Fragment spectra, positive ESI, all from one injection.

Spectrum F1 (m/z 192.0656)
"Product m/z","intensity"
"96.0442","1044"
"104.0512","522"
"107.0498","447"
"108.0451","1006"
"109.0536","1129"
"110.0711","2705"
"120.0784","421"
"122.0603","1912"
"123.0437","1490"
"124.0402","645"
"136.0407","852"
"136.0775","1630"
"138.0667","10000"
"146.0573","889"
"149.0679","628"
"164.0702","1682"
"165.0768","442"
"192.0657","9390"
Best ion formula, uncertain: C10H10NO3+. It comes off at 27 s.

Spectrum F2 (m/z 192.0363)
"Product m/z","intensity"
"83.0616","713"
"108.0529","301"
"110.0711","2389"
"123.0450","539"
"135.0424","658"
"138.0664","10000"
Unknown. It comes off at 120 s.

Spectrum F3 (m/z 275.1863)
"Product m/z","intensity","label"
"72.0834","213",""
"103.0552","1560","C8H7+"
"114.1017","565","C5H12N3+"
"128.1200","788",""
"131.0488","10000","C9H7O+"
"132.0513","983",""
"139.0428","204",""
"148.0730","232",""
"201.1373","497",""
"202.1220","1855","C13H16NO+ loss of C2H7N3"
"203.1268","373",""
"219.1484","291",""
"244.1424","274",""
"258.1587","305",""
"275.1902","540","C15H23N4O+ precursor"
Ion C15H23N4O+, likely [M+H]+ of C15H22N4O; structure open. Class: Cinnamic acids and derivatives. This scan alone may not settle the call. (p = 0.91). It comes off at 201 s.
Chance of each structure for C15H22N4O [M+H]+: CNC(=N)NCCCCNC(=O)C=Cc1ccccc1 (in silico): 16%; other: 84%

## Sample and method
Source given for the study: food metagenome
MS platform: maXis
Sample: setting: solid material, frozen; method: C18 reverse phase UHPLC, ESI positive, Bruker maXis impact HD; material: Tea_leaf_green; extract: ethanol-water (19:1); food category: food_source_plant
Project: GFOP - Food - Beverage - Data set 1
